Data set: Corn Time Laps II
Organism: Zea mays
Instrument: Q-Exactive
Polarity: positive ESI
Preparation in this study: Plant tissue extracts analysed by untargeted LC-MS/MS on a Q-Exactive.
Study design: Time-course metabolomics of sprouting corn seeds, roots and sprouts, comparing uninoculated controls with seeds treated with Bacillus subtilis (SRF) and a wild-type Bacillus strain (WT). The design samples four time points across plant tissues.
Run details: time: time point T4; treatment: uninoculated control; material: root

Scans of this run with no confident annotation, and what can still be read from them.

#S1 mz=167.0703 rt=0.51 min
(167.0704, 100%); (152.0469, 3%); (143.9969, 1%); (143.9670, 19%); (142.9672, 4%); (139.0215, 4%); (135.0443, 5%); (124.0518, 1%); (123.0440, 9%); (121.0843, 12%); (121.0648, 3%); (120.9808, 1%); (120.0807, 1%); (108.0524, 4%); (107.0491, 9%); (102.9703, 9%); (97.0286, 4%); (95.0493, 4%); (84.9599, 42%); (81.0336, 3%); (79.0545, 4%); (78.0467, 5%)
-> Ion C9H11O3+, likely [M+H]+ of C9H10O3; structure open.

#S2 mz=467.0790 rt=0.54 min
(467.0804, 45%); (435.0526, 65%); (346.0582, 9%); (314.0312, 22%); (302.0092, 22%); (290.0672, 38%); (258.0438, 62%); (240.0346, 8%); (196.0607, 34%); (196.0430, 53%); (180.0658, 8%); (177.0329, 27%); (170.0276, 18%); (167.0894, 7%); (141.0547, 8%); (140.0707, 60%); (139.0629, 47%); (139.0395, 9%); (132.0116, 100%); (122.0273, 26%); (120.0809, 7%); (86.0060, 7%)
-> Formula candidates: C16H23N2O10S2+ (100% of fragment height). Losses from the precursor: CH4O to 435.0526. Fragments with one fitting formula: 139.0395 C7H7O3+, 120.0809 C8H10N+.

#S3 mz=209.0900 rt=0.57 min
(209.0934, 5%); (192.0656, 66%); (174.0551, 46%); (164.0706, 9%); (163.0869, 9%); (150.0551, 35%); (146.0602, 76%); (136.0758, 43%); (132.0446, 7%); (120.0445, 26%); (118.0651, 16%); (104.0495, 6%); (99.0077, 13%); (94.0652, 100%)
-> Fragments with one fitting formula: 99.0077 C4H3O3+, 94.0652 C6H8N+.

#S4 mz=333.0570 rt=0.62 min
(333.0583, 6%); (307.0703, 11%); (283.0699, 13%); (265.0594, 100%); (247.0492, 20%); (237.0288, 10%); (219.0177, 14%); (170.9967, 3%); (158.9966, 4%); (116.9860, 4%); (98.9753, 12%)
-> Best ion formula, uncertain: C11H18KO9+. This ion alone may not settle the call. Some main peaks are unassigned, so the spectrum may be mixed.

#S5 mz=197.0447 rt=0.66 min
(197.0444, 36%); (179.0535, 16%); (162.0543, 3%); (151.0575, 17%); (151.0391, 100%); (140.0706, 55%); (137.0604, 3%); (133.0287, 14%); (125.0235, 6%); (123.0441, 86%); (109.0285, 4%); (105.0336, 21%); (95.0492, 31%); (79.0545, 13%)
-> Ion C9H9O5+, likely [M+H]+ of C9H8O5; structure open.
Fragment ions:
m/z 197.0444 C9H9O5+ precursor
m/z 151.0391 C8H7O3+ loss of CH2O2
m/z 133.0287 C8H5O2+ loss of CH2O2 + H2O
m/z 125.0235 C6H5O3+ loss of C3H4O2
m/z 123.0441 C7H7O2+ loss of C2H2O3
m/z 105.0336 C7H5O+ loss of C2H4O4
m/z 95.0492 C6H7O+
m/z 79.0545 C6H7+

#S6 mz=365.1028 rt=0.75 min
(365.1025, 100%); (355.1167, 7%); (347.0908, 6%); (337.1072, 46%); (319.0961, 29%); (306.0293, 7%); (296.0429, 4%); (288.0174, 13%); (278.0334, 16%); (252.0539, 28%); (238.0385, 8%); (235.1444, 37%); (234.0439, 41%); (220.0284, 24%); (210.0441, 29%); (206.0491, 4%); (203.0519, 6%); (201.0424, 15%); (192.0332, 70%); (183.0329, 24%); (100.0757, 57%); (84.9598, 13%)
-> Formula candidates: C13H21N2O8S+ (87% of fragment height). Losses from the precursor: CO to 337.1072, CH2O2 to 319.0961, C3H9N to 306.0293.

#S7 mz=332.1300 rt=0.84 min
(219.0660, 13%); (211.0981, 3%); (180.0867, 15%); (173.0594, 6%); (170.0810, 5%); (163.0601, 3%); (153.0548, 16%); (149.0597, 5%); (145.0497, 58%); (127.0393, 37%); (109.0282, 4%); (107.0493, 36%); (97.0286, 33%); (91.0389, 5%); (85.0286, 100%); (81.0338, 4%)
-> Fragments with one fitting formula: 127.0393 C6H7O3+, 91.0389 C3H7O3+, 85.0286 C4H5O2+.

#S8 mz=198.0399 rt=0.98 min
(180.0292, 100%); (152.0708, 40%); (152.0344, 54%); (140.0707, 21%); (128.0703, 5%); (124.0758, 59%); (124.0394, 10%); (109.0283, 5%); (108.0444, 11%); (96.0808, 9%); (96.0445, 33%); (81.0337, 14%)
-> Ion C8H8NO5+, likely [M+H]+ of C8H7NO5; structure open.
Structure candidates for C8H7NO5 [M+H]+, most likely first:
TRIBOA, O=C1C(O)Oc2cc(O)ccc2N1O: 0.19
something else: 0.81
Fragment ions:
m/z 180.0292 C8H6NO4+ loss of H2O
m/z 152.0344 C7H6NO3+ loss of CH2O2
m/z 124.0394 C6H6NO2+ loss of C2H2O3
m/z 109.0283 C6H5O2+ loss of C2H3NO3
m/z 108.0444 C6H6NO+ loss of C2H2O4
m/z 96.0445 C5H6NO+
m/z 81.0337 C5H5O+

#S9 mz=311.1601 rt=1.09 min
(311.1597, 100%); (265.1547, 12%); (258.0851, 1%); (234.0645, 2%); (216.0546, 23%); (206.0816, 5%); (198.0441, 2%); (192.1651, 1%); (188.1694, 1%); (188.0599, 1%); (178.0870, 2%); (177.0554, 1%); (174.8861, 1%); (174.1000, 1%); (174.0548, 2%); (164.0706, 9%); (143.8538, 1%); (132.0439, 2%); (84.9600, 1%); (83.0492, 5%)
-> Best ion formula, uncertain: C15H23N2O5+.
Fragment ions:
m/z 311.1597 C15H23N2O5+ precursor
m/z 265.1547 C14H21N2O3+ loss of CH2O2
m/z 206.0816 C11H12NO3+
m/z 178.0870 C10H12NO2+
m/z 177.0554 C10H9O3+
m/z 164.0706 C9H10NO2+
m/z 132.0439 C8H6NO+
m/z 83.0492 C5H7O+

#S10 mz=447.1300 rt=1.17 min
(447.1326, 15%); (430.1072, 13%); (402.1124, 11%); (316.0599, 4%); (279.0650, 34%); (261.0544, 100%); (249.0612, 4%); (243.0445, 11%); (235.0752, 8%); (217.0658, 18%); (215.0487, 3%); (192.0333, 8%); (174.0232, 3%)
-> Formula candidates: C22H24ClN2O6+ (89% of fragment height).

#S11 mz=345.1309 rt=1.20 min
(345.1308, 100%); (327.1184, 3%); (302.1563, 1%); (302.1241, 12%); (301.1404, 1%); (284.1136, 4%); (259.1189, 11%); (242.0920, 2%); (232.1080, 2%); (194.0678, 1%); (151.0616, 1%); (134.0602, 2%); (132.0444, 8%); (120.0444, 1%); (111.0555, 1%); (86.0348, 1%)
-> Best ion formula, uncertain: C15H17N6O4+.
Fragment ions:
m/z 345.1308 C15H17N6O4+ precursor
m/z 327.1184 C15H15N6O3+ loss of H2O
m/z 302.1241 C14H16N5O3+ loss of HNCO
m/z 301.1404 C14H17N6O2+ loss of CO2
m/z 284.1136 C14H14N5O2+ loss of CH3NO2
m/z 259.1189 C13H15N4O2+ loss of C2H2N2O2
m/z 242.0920 C13H12N3O2+
m/z 232.1080 C12H14N3O2+
m/z 194.0678 C7H8N5O2+
m/z 151.0616 C6H7N4O+
m/z 134.0602 C8H8NO+
m/z 132.0444 C8H6NO+
m/z 120.0444 C7H6NO+
m/z 111.0555 C5H7N2O+

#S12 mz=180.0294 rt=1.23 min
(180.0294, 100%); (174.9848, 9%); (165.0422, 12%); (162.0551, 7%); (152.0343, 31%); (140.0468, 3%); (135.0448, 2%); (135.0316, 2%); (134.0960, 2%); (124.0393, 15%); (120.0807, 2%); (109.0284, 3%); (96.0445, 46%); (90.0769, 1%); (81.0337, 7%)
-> The ion is C8H6NO4+. A better scan would help confirm this.
Structure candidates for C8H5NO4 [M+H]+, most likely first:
7-hydroxy-4H-1,4-benzoxazine-2,3-dione, O=c1[nH]c2ccc(O)cc2oc1=O: 0.26
something else: 0.74
Fragment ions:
m/z 180.0294 C8H6NO4+ precursor
m/z 152.0343 C7H6NO3+ loss of CO
m/z 124.0393 C6H6NO2+ loss of C2O2
m/z 109.0284 C6H5O2+ loss of C2HNO2
m/z 96.0445 C5H6NO+ loss of C3O3
m/z 81.0337 C5H5O+ loss of C3HNO3

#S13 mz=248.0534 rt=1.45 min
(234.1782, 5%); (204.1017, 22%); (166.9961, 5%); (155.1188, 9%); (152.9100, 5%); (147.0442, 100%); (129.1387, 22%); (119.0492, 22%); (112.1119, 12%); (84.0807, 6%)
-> Unknown.

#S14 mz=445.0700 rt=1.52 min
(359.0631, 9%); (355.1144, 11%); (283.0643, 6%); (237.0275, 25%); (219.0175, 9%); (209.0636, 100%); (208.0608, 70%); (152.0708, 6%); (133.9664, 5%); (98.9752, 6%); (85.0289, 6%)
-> Formula candidates: C20H17N2O8S+ (93% of fragment height). Fragments with one fitting formula: 85.0289 C4H5O2+.

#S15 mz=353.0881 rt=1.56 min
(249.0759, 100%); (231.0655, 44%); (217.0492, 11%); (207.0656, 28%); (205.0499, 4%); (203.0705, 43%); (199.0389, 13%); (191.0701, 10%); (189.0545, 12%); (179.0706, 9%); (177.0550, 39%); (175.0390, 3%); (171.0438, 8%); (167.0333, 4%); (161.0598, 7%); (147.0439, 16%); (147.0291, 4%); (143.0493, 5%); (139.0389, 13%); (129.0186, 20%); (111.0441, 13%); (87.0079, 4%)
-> Ion C16H17O9+, likely [M+H]+ of C16H16O9; structure open.
Fragment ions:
m/z 249.0759 C13H13O5+
m/z 231.0655 C13H11O4+
m/z 217.0492 C12H9O4+
m/z 207.0656 C11H11O4+
m/z 203.0705 C12H11O3+
m/z 199.0389 C12H7O3+
m/z 191.0701 C11H11O3+
m/z 189.0545 C11H9O3+
m/z 179.0706 C10H11O3+
m/z 177.0550 C10H9O3+
m/z 171.0438 C11H7O2+
m/z 167.0333 C8H7O4+
m/z 161.0598 C10H9O2+
m/z 147.0439 C9H7O2+
m/z 147.0291 C5H7O5+
m/z 143.0493 C10H7O+
m/z 139.0389 C7H7O3+
m/z 129.0186 C5H5O4+
m/z 111.0441 C6H7O2+
m/z 87.0079 C3H3O3+
